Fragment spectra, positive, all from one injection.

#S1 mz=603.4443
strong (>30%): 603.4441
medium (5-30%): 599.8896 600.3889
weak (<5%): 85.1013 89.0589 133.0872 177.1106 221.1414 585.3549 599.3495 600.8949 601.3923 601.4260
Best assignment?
Low-mass fragments fit 89.0589 C4H9O2+, 85.1013 C6H13+. No formula scored well. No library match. Retention time: 6.8 min.

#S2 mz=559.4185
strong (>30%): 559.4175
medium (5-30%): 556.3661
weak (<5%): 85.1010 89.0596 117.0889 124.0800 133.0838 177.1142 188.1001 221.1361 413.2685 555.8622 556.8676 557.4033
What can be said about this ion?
Low-mass fragments fit 89.0596 C4H9O2+, 85.1010 C6H13+. No formula scored well. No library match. Retention time: 6.9 min.

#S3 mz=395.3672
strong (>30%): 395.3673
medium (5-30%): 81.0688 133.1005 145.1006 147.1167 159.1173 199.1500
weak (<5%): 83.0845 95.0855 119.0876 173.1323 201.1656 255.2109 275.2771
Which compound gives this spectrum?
Tentative composition C29H47+. Likely class: Steroids and steroid derivatives. Retention time: 6.9 min.
Peak formulas, by exact mass: 395.3673 = C29H47+ precursor; 255.2109 = C19H27+; 173.1323 = C13H17+; 159.1173 = C12H15+; 147.1167 = C11H15+; 145.1006 = C11H13+; 133.1005 = C10H13+; 95.0855 = C7H11+; 83.0845 = C6H11+; 81.0688 = C6H9+
Chance of each structure: Ikshusterol, CCC(CCC(C)C1CCC2C3C(O)C=C4CC(O)CCC4(C)C3CCC12C)C(C)C as [M+H-2H2O]+, p=0.19; Stigmast-4-ene-3,6-diol, CCC(CCC(C)C1CCC2C3CC(O)C4=CC(O)CCC4(C)C3CCC12C)C(C)C as [M+H-2H2O]+, p=0.04; CCC(CCC(C)C1CCC2C3C=CC4=CC=CCC4(C)C3CCC12C)C(C)C as [M+H]+, p=0.04; other, p=0.73

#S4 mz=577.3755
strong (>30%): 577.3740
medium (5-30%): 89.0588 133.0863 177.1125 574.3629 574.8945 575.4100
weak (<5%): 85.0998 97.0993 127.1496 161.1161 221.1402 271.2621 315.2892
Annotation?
Tentative composition C33H53O8+. This scan alone may not settle the call. Retention time: 6.9 min.

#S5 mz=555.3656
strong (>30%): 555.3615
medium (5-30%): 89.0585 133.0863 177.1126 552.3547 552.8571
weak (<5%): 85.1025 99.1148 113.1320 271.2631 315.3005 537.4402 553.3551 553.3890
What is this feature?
Low-mass fragments fit 133.0863 C6H13O3+, 113.1320 C8H17+. No formula scored well. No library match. Retention time: 6.9 min.

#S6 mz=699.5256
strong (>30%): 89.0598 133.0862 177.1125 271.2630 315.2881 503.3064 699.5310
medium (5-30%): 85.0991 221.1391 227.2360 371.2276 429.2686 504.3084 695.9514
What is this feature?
C36H75O12+; most likely C36H74O12 as [M+H]+. No structure assigned. Retention time: 6.9 min.
Peak formulas, by exact mass: 699.5310 = C36H75O12+ precursor; 503.3064 = C22H47O12+; 429.2686 = C19H41O10+; 371.2276 = C16H35O9+; 315.2881 = C19H39O3+; 271.2630 = C17H35O2+; 227.2360 = C15H31O+; 177.1125 = C8H17O4+; 133.0862 = C6H13O3+; 89.0598 = C4H9O2+
Chance of each structure for C36H74O12 [M+H]+: CCCCCCCCCCCCCCOCCOCCOCCOCCOCCOCCOCCOCCOCCOCCOCCO, p=0.20; CCCCCCCCCCCCCOCCOCCOCCOCC(C)OCCOCCOCCOCCOCCOCCOCCO (in silico), p=0.05; other, p=0.75

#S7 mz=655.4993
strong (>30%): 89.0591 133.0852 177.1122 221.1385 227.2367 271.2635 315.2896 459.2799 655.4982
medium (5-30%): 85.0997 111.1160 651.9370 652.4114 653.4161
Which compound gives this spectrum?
C34H71O11+; most likely C34H70O11 as [M+H]+. No structure assigned. Retention time: 6.9 min.
Peak formulas, by exact mass: 655.4982 = C34H71O11+ precursor; 459.2799 = C20H43O11+; 315.2896 = C19H39O3+; 271.2635 = C17H35O2+; 227.2367 = C15H31O+; 221.1385 = C10H21O5+; 177.1122 = C8H17O4+; 133.0852 = C6H13O3+; 111.1160 = C8H15+; 89.0591 = C4H9O2+

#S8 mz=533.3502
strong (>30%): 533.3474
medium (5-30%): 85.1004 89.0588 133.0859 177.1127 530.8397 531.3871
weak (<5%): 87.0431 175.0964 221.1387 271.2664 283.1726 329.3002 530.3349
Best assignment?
Low-mass fragments fit 133.0859 C6H13O3+, 85.1004 C6H13+. No formula scored well. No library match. Retention time: 6.9 min.

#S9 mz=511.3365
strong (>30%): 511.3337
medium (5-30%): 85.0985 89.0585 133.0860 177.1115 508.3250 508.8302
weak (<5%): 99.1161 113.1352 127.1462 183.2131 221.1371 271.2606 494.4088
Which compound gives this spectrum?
Low-mass fragments fit 133.0860 C6H13O3+, 99.1161 C7H15+. No formula scored well. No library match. Retention time: 7.0 min.

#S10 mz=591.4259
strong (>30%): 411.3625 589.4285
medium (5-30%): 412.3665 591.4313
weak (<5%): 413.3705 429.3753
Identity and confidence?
Tentative composition C35H59O7+. This scan alone may not settle the call. Retention time: 7.0 min.

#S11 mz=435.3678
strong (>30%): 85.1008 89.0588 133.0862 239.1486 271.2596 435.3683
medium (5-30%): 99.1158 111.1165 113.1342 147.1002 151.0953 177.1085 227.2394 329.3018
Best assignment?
C24H51O6+; most likely C24H50O6 as [M+H]+. No structure assigned. Likely class: Organooxygen compounds. Retention time: 7.1 min.
Peak formulas, by exact mass: 435.3683 = C24H51O6+ precursor; 239.1486 = C10H23O6+; 151.0953 = C6H15O4+; 111.1165 = C8H15+; 99.1158 = C7H15+; 85.1008 = C6H13+
Chance of each structure for C24H50O6 [M+H]+: CCCCCCCCCCCCCCOCCOCCOCCOCCOCCO, p=0.38; CCCCCCCCOCCOCCOCCOCCOCCOCCCCCC, p=0.12; other, p=0.50

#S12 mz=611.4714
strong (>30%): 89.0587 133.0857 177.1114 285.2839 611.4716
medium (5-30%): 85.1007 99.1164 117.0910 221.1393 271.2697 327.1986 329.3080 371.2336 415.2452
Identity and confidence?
C32H67O10+; most likely C32H66O10 as [M+H]+. No structure assigned. This scan alone may not settle the call. Retention time: 7.1 min.
Peak formulas, by exact mass: 611.4716 = C32H67O10+ precursor; 177.1114 = C8H17O4+; 133.0857 = C6H13O3+; 117.0910 = C6H13O2+; 99.1164 = C7H15+; 89.0587 = C4H9O2+; 85.1007 = C6H13+
Chance of each structure for C32H66O10 [M+H]+: CCCCCCCCCCCCCCOCCOCCOCCOCCOCCOCCOCCOCCOCCO, p=0.31; CC(C)(C)OCCCCCCCCCCCCOCCOCCOCCOCCOCCOCCOCCOCCO, p=0.05; CCCCCCCCCCCCOCCCCOCCOCCOCCOCCOCCOCCOCCOCCO, p=0.03; other, p=0.61

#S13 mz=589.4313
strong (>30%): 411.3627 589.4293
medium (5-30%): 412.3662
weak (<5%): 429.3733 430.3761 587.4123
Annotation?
Tentative composition C30H62NaO9+. This ion alone may not settle the call. Retention time: 7.1 min.

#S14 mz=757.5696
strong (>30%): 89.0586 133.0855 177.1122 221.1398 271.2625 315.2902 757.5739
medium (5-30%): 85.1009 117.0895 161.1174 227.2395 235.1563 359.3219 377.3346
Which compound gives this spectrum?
Tentative composition C39H81O13+. This scan alone may not settle the call. Retention time: 7.1 min.
Peak formulas, by exact mass: 757.5739 = C39H81O13+ precursor; 315.2902 = C19H39O3+; 271.2625 = C17H35O2+; 177.1122 = C8H17O4+; 161.1174 = C8H17O3+; 133.0855 = C6H13O3+; 89.0586 = C4H9O2+; 85.1009 = C6H13+

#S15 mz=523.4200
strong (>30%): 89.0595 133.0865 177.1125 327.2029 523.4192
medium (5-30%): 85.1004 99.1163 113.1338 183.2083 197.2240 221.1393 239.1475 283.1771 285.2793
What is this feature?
Tentative composition C28H59O8+. This scan alone may not settle the call. Retention time: 7.1 min.
Peak formulas, by exact mass: 523.4192 = C28H59O8+ precursor; 285.2793 = C18H37O2+; 99.1163 = C7H15+; 85.1004 = C6H13+
Chance of each structure for C28H58O8 [M+H]+: CCCCCCCCCCCCCCOCCOCCOCCOCCOCCOCCOCCO, p=0.31; CCCCCCCCOCCOCCOCCOCCOCCOCCOCCOCCCCCC, p=0.03; CC(C)(C)OCCCCCCCCCCCCOCCOCCOCCOCCOCCOCCO, p=0.03; other, p=0.63
